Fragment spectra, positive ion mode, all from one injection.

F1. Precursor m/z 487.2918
ms2 = {487.2902: (48, "precursor"), 423.2952: 6, 374.2065: (7, "C20H28N3O4+"), 324.2285: (6, "C17H30N3O3+"), 311.2139: 3, 310.2123: (11, "C16H28N3O3+"), 306.2183: 2, 274.1621: 3, 273.1599: (14, "C16H21N2O2+"), 257.1285: 4, 246.1692: 3, 245.1649: (19, "C15H21N2O+"), 245.1314: 12, 244.1288: (100, "C10H18N3O4+"), 229.1546: (11, "C11H21N2O3+"), 229.1343: (13, "C14H17N2O+"), 227.1026: (5, "C10H15N2O4+"), 216.1423: 5, 215.1388: (38, "C10H19N2O3+"), 212.1467: 4, 211.1438: (29, "C11H19N2O2+"), 189.1467: 3, 188.1436: (28, "C13H18N+"), 183.1487: 14, 169.1339: 4, 155.0831: 3, 147.0764: (20, "C5H11N2O3+"), 136.0754: 3, 132.0807: (15, "C9H10N+"), 130.0502: (9, "C5H8NO3+"), 120.0811: (4, "C8H10N+"), 116.0707: (6, "C5H10NO2+"), 110.0703: 3, 86.0966: (13, "C5H12N+"), 70.0653: (41, "C4H8N+")}
Best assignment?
Ion C26H39N4O5+, likely [M+H]+ of C26H38N4O5; structure open. A better scan would help confirm this. Confidence 0.72. RT 6.5 min.

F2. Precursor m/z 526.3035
ms2 = {526.3019: (100, "precursor"), 413.2181: (7, "C22H29N4O4+"), 396.2331: 4, 395.2290: (20, "C19H31N4O5+"), 313.1723: 5, 312.1703: (25, "C18H22N3O2+"), 296.1385: (4, "C17H18N3O2+"), 284.1763: (9, "C17H22N3O+"), 268.1445: (13, "C16H18N3O+"), 267.1493: (8, "C17H19N2O+"), 255.1457: (5, "C11H19N4O3+"), 239.1548: (4, "C16H19N2+"), 229.1556: (4, "C11H21N2O3+"), 228.1582: 9, 227.1542: (59, "C15H19N2+"), 216.1417: 4, 215.1391: (39, "C10H19N2O3+"), 210.1277: (5, "C15H16N+"), 199.0866: (6, "C12H11N2O+"), 184.1013: 4, 182.0997: 2, 181.0975: (25, "C9H13N2O2+"), 172.0954: 7, 171.0913: (64, "C11H11N2+"), 169.1331: (4, "C9H17N2O+"), 168.0813: (4, "C12H10N+"), 159.0898: 5, 158.0836: (28, "C10H10N2+•"), 155.0820: 2, 153.1030: 2, 144.0806: (19, "C10H10N+"), 141.1017: (3, "C7H13N2O+"), 130.0645: (6, "C9H8N+"), 127.0856: 2, 86.0966: (10, "C5H12N+"), 70.0651: (26, "C4H8N+")}
Annotation?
Tentative composition C28H40N5O5+. Confidence 0.66. RT 6.5 min.
Ranked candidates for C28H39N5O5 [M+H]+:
  0.11 CC(C)CC1NC(C(=O)NCC(=O)N2CCCC2C(=O)NC(C(=O)O)C(C)C)Cc2c[nH]c3cccc1c23 (in silico)
  0.89 not listed

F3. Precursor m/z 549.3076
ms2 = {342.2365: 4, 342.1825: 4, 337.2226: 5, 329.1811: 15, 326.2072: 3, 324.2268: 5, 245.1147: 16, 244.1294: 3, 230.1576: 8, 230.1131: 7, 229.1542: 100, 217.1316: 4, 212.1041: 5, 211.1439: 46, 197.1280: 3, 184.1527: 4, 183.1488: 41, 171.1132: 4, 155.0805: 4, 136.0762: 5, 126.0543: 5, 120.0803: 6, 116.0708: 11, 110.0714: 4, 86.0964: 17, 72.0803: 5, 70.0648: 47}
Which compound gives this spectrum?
By mass alone: 120.0803 C8H10N+, 116.0708 C5H10NO2+, 86.0964 C5H12N+, 72.0803 C4H10N+, 70.0648 C4H8N+. No formula scored well. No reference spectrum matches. RT 6.4 min.

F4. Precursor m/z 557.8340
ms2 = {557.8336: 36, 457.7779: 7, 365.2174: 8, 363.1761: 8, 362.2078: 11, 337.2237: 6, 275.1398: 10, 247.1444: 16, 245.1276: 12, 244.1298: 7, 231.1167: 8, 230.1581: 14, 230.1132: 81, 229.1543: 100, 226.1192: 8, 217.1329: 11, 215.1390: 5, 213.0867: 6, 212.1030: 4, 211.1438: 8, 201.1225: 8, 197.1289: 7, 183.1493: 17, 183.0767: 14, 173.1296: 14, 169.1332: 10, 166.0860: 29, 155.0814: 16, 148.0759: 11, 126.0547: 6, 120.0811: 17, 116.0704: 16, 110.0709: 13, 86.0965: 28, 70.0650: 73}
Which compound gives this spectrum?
By mass alone: 155.0814 C7H11N2O2+, 120.0811 C8H10N+, 116.0704 C5H10NO2+, 110.0709 C5H8N3+, 86.0965 C5H12N+, 70.0650 C4H8N+. No formula scored well. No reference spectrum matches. RT 6.5 min.

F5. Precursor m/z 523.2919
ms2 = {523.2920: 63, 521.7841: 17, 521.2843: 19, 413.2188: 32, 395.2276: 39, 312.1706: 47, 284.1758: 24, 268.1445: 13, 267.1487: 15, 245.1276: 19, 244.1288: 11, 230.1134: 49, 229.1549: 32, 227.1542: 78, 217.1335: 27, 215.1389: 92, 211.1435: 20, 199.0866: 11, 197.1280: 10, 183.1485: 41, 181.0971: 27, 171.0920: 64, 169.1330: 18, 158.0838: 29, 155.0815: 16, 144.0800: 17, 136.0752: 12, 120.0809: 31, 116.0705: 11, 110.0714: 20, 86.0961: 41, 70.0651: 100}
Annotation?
By mass alone: 171.0920 C11H11N2+, 155.0815 C7H11N2O2+, 144.0800 C10H10N+, 120.0809 C8H10N+, 116.0705 C5H10NO2+, 86.0961 C5H12N+, 70.0651 C4H8N+. No formula scored well. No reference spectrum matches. RT 6.5 min.

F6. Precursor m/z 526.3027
ms2 = {526.3021: (100, "precursor"), 524.7785: 8, 524.2791: 12, 474.7427: 5, 413.2202: 8, 396.2329: 4, 395.2294: (20, "C19H31N4O5+"), 312.1700: (23, "C18H22N3O2+"), 284.1763: (7, "C17H22N3O+"), 268.1455: 8, 267.1495: (7, "C17H19N2O+"), 229.1554: (11, "C11H21N2O3+"), 228.1575: 7, 227.1541: (47, "C15H19N2+"), 217.1337: (4, "C13H17N2O+"), 216.1413: 4, 215.1395: (33, "C10H19N2O3+"), 199.0860: (5, "C12H11N2O+"), 197.1282: (6, "C10H17N2O2+"), 183.1504: 4, 181.0973: (18, "C9H13N2O2+"), 172.0958: 6, 171.0917: (50, "C11H11N2+"), 169.1333: (5, "C9H17N2O+"), 159.0911: (6, "C10H11N2+"), 158.0842: (21, "C10H10N2+•"), 155.0804: 4, 144.0808: (14, "C10H10N+"), 130.0648: (5, "C9H8N+"), 120.0810: (6, "C8H10N+"), 116.0705: (5, "C5H10NO2+"), 110.0717: (4, "C5H8N3+"), 86.0966: (12, "C5H12N+"), 72.0811: (4, "C4H10N+"), 71.0680: 4, 70.0651: (37, "C4H8N+")}
Identity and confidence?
Tentative composition C28H40N5O5+. Confidence 0.66. RT 6.5 min.
Ranked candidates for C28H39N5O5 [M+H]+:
  0.11 CC(C)CC1NC(C(=O)NCC(=O)N2CCCC2C(=O)NC(C(=O)O)C(C)C)Cc2c[nH]c3cccc1c23 (in silico)
  0.89 not listed

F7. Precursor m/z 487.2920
ms2 = {487.2904: (94, "precursor"), 423.2964: 6, 374.2089: 12, 273.1596: (28, "C16H21N2O2+"), 245.1645: (24, "C15H21N2O+"), 245.1296: 15, 244.1294: (100, "C10H18N3O4+"), 229.1524: 31, 229.1338: (34, "C14H17N2O+"), 217.1323: (7, "C13H17N2O+"), 216.1429: 11, 215.1389: (92, "C10H19N2O3+"), 211.1442: (27, "C11H19N2O2+"), 189.1475: 10, 188.1435: (69, "C13H18N+"), 183.1490: 20, 155.0811: (6, "C7H11N2O2+"), 147.0762: (18, "C5H11N2O3+"), 136.0767: 9, 132.0806: (50, "C9H10N+"), 130.0496: (7, "C5H8NO3+"), 127.0874: (5, "C6H11N2O+"), 120.0805: (12, "C8H10N+"), 116.0704: (22, "C5H10NO2+"), 115.0860: (5, "C5H11N2O+"), 110.0712: (8, "C5H8N3+"), 105.0697: (15, "C8H9+"), 86.0963: (20, "C5H12N+"), 72.0814: (6, "C4H10N+"), 70.0649: (86, "C4H8N+")}
Which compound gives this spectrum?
Ion C26H39N4O5+, likely [M+H]+ of C26H38N4O5; structure open. A better scan would help confirm this. Confidence 0.71. RT 6.5 min.

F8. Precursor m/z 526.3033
ms2 = {526.3021: (100, "precursor"), 524.7773: 3, 524.2813: 6, 413.2165: (7, "C22H29N4O4+"), 396.2331: 3, 395.2292: (21, "C19H31N4O5+"), 313.1728: 4, 312.1699: (31, "C18H22N3O2+"), 284.1761: (8, "C17H22N3O+"), 268.1452: (13, "C16H18N3O+"), 267.1492: (6, "C17H19N2O+"), 255.1471: 5, 239.1539: (4, "C16H19N2+"), 229.1546: (6, "C11H21N2O3+"), 228.1577: 7, 227.1544: (49, "C15H19N2+"), 216.1423: 4, 215.1391: (38, "C10H19N2O3+"), 210.1281: (4, "C15H16N+"), 199.0873: (7, "C12H11N2O+"), 197.1281: (4, "C10H17N2O2+"), 184.1005: 4, 183.1502: 3, 182.0992: 3, 181.0973: (22, "C9H13N2O2+"), 172.0959: 6, 171.0915: (59, "C11H11N2+"), 169.1326: (3, "C9H17N2O+"), 168.0793: 3, 159.0888: 6, 158.0842: (22, "C10H10N2+•"), 144.0808: (19, "C10H10N+"), 130.0651: (6, "C9H8N+"), 120.0809: (3, "C8H10N+"), 86.0967: (11, "C5H12N+"), 70.0650: (29, "C4H8N+")}
Identity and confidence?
Tentative composition C28H40N5O5+. Confidence 0.66. RT 6.5 min.
Ranked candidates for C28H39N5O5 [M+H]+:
  0.11 CC(C)CC1NC(C(=O)NCC(=O)N2CCCC2C(=O)NC(C(=O)O)C(C)C)Cc2c[nH]c3cccc1c23 (in silico)
  0.89 not listed

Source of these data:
Organism or sample type: Burkholderia
Acquired on: impact
Medium: LB
Time: 24 h
Extract: solid-phase extraction
Dataset: Burkholderia trimethoprim LB
